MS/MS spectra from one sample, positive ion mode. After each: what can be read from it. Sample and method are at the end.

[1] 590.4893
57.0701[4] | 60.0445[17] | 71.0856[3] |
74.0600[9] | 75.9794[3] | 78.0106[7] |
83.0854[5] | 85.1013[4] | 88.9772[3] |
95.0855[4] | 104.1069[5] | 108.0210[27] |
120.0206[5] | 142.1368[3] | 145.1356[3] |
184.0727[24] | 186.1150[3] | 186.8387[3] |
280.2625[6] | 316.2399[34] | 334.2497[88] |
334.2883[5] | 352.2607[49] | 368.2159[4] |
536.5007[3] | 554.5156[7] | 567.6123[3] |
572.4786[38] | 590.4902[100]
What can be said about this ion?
Losses from the precursor: H2O to 572.4786. Ranked ion formulas (unconfirmed): C33H69NO5P+, score 0.76; C34H69ClNO4+, score 0.14. If right, neutral C33H68NO5P, [M+H]+. If C33H69NO5P+: assigned ions: 572.4786 C33H67NO4P+, 352.2607 C17H39NO4P+, 334.2497 C17H37NO3P+, 280.2625 C18H34NO+, 184.0727 C5H15NO4P+, 104.1069 C5H14NO+, 95.0855 C7H11+, 85.1013 C6H13+, 83.0854 C6H11+, 74.0600 C3H8NO+, 60.0445 C2H6NO+, 57.0701 C4H9+. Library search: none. tR 16.0 min.

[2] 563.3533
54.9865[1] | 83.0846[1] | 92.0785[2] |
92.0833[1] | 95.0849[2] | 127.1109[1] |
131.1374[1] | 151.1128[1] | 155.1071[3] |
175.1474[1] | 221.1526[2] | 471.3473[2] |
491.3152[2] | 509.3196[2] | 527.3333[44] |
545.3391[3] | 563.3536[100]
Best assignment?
Best ion formula, uncertain: C30H52NaO8+. Confidence 0.83. tR 15.2 min.
Assigned peaks: 563.3536 C30H52NaO8+ precursor | 471.3473 C30H47O4+ (loss of H5NaO4) | 221.1526 C14H21O2+ | 155.1071 C9H15O2+ | 95.0849 C7H11+

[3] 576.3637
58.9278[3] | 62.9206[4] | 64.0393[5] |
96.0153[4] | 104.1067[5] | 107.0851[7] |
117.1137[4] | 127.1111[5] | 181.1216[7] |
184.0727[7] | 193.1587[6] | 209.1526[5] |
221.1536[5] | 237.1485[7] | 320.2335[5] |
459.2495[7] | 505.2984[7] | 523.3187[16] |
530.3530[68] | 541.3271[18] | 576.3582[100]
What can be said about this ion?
Losses from the precursor: H2O + NH3 to 541.3271. Fragments with one fitting formula: 117.1137 C4H13N4+, 107.0851 C8H11+, 104.1067 C5H14NO+. No confident formula. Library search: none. tR 14.8 min.

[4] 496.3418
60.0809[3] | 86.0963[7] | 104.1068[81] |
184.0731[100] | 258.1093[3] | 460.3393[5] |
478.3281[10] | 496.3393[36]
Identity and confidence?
Fragments with one fitting formula: 104.1068 C5H14NO+, 86.0963 C5H12N+. Often a marker: 104.1068 (choline); isomers are possible. Ranked ion formulas (unconfirmed): C26H51NNaO4S+, score 0.12. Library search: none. tR 15.1 min.

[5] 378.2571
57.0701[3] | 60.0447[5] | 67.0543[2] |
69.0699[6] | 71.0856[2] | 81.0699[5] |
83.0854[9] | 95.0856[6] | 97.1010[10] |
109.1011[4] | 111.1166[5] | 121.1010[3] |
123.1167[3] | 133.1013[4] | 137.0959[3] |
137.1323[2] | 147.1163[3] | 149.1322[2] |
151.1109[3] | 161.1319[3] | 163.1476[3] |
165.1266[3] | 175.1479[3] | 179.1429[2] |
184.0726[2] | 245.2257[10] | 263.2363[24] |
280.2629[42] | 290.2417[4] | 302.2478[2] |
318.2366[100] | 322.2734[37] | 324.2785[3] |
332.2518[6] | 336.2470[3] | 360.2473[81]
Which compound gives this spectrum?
Losses from the precursor: H2O to 360.2473, C2H4O2 to 318.2366. Fragments with one fitting formula: 97.1010 C7H13+, 95.0856 C7H11+, 83.0854 C6H11+, 81.0699 C6H9+, 69.0699 C5H9+, 60.0447 C2H6NO+. Ranked ion formulas (unconfirmed): C21H36N3OS+, score 0.14. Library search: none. tR 14.7 min.

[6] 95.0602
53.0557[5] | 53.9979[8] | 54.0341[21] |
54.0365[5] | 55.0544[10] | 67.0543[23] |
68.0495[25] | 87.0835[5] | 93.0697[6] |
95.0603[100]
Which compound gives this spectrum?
The ion is C5H7N2+. This scan alone may not settle the call. Confidence 0.93. tR 15.8 min.
Assigned peaks: 95.0603 C5H7N2+ precursor | 68.0495 C4H6N+ (loss of HCN) | 55.0544 C4H7+ (loss of CN2) | 54.0341 C3H4N+ (loss of C2H3N)

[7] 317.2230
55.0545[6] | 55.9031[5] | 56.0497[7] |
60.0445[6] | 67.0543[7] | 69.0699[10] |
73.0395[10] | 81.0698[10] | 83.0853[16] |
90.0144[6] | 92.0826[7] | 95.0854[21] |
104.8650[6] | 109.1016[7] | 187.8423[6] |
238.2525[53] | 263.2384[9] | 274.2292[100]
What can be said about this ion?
Fragments with one fitting formula: 109.1016 C8H13+, 95.0854 C7H11+, 83.0853 C6H11+, 81.0698 C6H9+, 73.0395 C2H5N2O+, 69.0699 C5H9+, 67.0543 C5H7+, 60.0445 C2H6NO+, 56.0497 C3H6N+, 55.0545 C4H7+. No confident formula. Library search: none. tR 14.9 min.

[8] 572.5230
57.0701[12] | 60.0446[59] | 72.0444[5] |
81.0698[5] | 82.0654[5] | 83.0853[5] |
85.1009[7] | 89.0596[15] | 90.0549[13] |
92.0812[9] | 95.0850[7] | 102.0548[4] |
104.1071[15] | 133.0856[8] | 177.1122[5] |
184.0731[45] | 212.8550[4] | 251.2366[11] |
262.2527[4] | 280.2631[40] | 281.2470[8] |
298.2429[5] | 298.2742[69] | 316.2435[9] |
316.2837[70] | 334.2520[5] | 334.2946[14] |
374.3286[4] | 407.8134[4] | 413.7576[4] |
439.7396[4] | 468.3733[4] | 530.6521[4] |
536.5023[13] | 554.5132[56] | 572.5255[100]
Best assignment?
Losses from the precursor: H2O to 554.5132, 2 H2O to 536.5023. Fragments with one fitting formula: 133.0856 C6H13O3+, 104.1071 C5H14NO+, 102.0548 C4H8NO2+, 95.0850 C7H11+, 90.0549 C3H8NO2+, 89.0596 C4H9O2+, 85.1009 C6H13+, 83.0853 C6H11+, 82.0654 C5H8N+, 81.0698 C6H9+, 72.0444 C3H6NO+, 60.0446 C2H6NO+, 57.0701 C4H9+. Often a marker: 104.1071 (choline), 89.0596 (polyethylene glycol unit); isomers are possible. No confident formula. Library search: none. tR 14.9 min.

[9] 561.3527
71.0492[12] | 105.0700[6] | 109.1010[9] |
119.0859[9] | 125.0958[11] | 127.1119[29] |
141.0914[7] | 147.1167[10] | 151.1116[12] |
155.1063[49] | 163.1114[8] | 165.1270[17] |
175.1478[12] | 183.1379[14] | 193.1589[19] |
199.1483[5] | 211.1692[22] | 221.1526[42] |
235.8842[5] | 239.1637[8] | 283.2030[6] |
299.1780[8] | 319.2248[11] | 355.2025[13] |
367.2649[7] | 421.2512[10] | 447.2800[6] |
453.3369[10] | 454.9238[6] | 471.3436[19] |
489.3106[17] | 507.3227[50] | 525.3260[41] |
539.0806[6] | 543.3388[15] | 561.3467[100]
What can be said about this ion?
Losses from the precursor: 3 H2O to 507.3227. Ranked ion formulas (unconfirmed): C31H49N2O7+, score 0.86; C34H50NaO5+, score 0.11. If right, neutral C31H48N2O7, [M+H]+. If C31H49N2O7+: main product ions: 507.3227 C31H43N2O4+, 489.3106 C31H41N2O3+, 453.3369 C30H45O3+, 355.2025 C21H27N2O3+, 299.1780 C23H23+, 239.1637 C14H23O3+, 221.1526 C14H21O2+, 211.1692 C13H23O2+, 199.1483 C15H19+, 193.1589 C13H21O+, 183.1379 C11H19O2+, 175.1478 C13H19+, 165.1270 C11H17O+, 163.1114 C11H15O+, 155.1063 C9H15O2+, 151.1116 C10H15O+, 147.1167 C11H15+, 141.0914 C8H13O2+, 127.1119 C8H15O+, 125.0958 C8H13O+, 119.0859 C9H11+, 109.1010 C8H13+, 105.0700 C8H9+, 71.0492 C4H7O+. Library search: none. tR 15.1 min.

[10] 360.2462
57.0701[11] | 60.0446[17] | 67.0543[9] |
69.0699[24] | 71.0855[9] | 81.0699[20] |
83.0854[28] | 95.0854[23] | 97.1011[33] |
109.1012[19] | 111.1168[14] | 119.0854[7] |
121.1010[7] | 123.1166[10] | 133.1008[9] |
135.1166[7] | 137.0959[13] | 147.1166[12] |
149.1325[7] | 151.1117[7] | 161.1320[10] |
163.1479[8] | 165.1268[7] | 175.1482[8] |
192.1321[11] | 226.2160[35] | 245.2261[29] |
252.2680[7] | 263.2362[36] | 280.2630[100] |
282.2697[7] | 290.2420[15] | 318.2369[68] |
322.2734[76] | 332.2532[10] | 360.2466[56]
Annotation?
Losses from the precursor: C2H2O to 318.2369. Fragments with one fitting formula: 163.1479 C12H19+, 161.1320 C12H17+, 151.1117 C10H15O+, 149.1325 C11H17+, 147.1166 C11H15+, 137.0959 C9H13O+, 135.1166 C10H15+, 133.1008 C10H13+, 123.1166 C9H15+, 121.1010 C9H13+, 119.0854 C9H11+, 111.1168 C8H15+, 109.1012 C8H13+, 97.1011 C7H13+, 95.0854 C7H11+, 83.0854 C6H11+, 81.0699 C6H9+, 71.0855 C5H11+, 69.0699 C5H9+, 67.0543 C5H7+, 60.0446 C2H6NO+, 57.0701 C4H9+. No confident formula. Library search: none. tR 14.7 min.

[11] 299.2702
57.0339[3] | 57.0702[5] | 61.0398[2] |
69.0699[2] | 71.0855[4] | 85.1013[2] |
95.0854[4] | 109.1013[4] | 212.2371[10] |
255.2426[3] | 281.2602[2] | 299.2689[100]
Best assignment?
Losses from the precursor: H2O to 281.2602. Fragments with one fitting formula: 109.1013 C8H13+, 95.0854 C7H11+, 85.1013 C6H13+, 71.0855 C5H11+, 69.0699 C5H9+, 57.0702 C4H9+, 57.0339 C3H5O+. No confident formula. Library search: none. tR 15.4 min.

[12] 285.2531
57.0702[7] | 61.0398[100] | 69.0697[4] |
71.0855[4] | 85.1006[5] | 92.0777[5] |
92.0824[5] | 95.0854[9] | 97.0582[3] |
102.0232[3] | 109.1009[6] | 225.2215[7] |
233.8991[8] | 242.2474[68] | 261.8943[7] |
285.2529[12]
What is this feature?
Likely N-carbamoylpentadecanamide, CCCCCCCCCCCCCCC(=O)NC(N)=O or a close isomer (C16H32N2O2, [M+H]+). Likely class: Carboximidic acids and derivatives. Confidence 0.79. tR 15.5 min.
Assigned peaks: 285.2529 C16H33N2O2+ precursor | 242.2474 C15H32NO+ (loss of HNCO) | 225.2215 C15H29O+ (loss of CH4N2O) | 109.1009 C8H13+ (loss of C8H20N2O2) | 95.0854 C7H11+ (loss of C9H22N2O2) | 85.1006 C6H13+ | 71.0855 C5H11+ | 57.0702 C4H9+
Possible structures for C16H32N2O2 [M+H]+ (probability): N-carbamoylpentadecanamide, CCCCCCCCCCCCCCC(=O)NC(N)=O: 0.79 | none of these: 0.21

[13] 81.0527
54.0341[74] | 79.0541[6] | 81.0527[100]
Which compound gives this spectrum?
No confident formula. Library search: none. tR 15.5 min.

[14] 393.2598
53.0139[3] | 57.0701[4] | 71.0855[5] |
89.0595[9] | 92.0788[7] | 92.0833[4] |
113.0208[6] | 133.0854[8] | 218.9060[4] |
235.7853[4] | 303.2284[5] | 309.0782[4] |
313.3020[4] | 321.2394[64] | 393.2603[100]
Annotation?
Fragments with one fitting formula: 133.0854 C6H13O3+, 89.0595 C4H9O2+, 71.0855 C5H11+, 57.0701 C4H9+. No confident formula. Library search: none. tR 15.2 min.

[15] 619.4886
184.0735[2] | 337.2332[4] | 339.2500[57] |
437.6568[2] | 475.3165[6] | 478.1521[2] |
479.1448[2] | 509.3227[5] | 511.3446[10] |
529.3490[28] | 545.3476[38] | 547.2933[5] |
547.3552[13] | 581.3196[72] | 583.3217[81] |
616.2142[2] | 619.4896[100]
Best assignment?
Best ion formula, uncertain: C36H68NaO6+. This ion alone may not settle the call. tR 15.2 min.

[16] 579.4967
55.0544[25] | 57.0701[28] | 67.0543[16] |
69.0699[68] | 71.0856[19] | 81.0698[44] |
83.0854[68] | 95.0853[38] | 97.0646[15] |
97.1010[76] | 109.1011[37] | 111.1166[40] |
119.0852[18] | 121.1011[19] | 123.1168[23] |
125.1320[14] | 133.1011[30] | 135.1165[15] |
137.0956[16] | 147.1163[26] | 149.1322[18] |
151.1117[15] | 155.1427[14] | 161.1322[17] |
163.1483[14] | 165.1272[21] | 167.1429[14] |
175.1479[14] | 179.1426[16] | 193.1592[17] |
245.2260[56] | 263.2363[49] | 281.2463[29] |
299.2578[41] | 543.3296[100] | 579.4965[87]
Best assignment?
Best ion formula, uncertain: C36H67O5+. This ion alone may not settle the call. Confidence 0.50. tR 15.2 min.
Assigned peaks: 579.4965 C36H67O5+ precursor | 299.2578 C18H35O3+ | 281.2463 C18H33O2+ | 263.2363 C18H31O+ | 245.2260 C18H29+ | 193.1592 C13H21O+ | 179.1426 C12H19O+ | 175.1479 C13H19+ | 167.1429 C11H19O+ | 165.1272 C11H17O+ | 163.1483 C12H19+ | 161.1322 C12H17+ | 155.1427 C10H19O+ | 151.1117 C10H15O+ | 149.1322 C11H17+ | 147.1163 C11H15+ | 137.0956 C9H13O+ | 135.1165 C10H15+ | 133.1011 C10H13+ | 125.1320 C9H17+ | 123.1168 C9H15+ | 121.1011 C9H13+ | 119.0852 C9H11+ | 111.1166 C8H15+ | 109.1011 C8H13+ | 97.1010 C7H13+ | 97.0646 C6H9O+ | 95.0853 C7H11+ | 83.0854 C6H11+ | 81.0698 C6H9+ | 71.0856 C5H11+ | 69.0699 C5H9+ | 67.0543 C5H7+ | 57.0701 C4H9+ | 55.0544 C4H7+

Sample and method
Source: Homo sapiens
Method: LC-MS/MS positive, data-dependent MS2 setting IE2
Material: vaginal fluid
Dataset: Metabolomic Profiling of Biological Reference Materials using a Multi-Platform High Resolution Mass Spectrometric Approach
Keywords: Metabolomics, Biofluid
MassIVE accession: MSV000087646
